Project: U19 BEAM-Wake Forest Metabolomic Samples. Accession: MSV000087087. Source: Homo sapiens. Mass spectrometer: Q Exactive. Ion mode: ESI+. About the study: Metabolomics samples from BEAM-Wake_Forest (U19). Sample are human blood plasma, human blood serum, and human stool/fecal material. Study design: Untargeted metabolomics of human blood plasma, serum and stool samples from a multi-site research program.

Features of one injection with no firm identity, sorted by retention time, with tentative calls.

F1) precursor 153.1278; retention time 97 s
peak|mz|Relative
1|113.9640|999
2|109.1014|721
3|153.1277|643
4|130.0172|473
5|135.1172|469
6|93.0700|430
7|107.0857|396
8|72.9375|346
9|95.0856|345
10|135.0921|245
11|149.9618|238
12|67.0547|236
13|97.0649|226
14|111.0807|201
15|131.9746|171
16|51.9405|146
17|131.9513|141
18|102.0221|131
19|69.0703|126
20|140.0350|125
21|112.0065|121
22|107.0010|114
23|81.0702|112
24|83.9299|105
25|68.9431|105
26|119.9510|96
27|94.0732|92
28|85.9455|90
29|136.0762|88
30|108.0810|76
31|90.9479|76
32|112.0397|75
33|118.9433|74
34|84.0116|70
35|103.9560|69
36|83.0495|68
Composition C10H17O+; not identified further.

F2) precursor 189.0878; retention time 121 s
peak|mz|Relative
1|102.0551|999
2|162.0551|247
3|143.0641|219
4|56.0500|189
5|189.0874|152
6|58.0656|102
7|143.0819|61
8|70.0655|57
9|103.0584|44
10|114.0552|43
[M+H]+ of C7H12N2O4; best candidate, uncertain: 2-[3-(carboxymethyl)imidazolidin-1-yl]acetic acid, O=C(O)CN1CCN(CC(=O)O)C1. Confidence 0.52.
Possible structures for C7H12N2O4 [M+H]+ (probability): 0.52 2-[3-(carboxymethyl)imidazolidin-1-yl]acetic acid, O=C(O)CN1CCN(CC(=O)O)C1; 0.48 not listed
Fragment ions: 56.0500 C3H6N+; 58.0656 C3H8N+; 70.0655 C4H8N+; 102.0551 C4H8NO2+ loss of C3H5NO2; 114.0552 C5H8NO2+ loss of C2H5NO2; 143.0819 C6H11N2O2+ loss of CH2O2; 189.0874 C7H13N2O4+ (precursor)

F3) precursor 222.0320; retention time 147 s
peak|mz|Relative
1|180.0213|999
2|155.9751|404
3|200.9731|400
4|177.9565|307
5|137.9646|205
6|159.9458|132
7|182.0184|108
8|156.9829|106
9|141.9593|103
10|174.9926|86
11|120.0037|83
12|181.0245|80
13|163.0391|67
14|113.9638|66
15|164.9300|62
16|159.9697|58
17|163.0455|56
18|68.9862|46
Likely inorganic or metal-containing ion. Confidence 0.65.
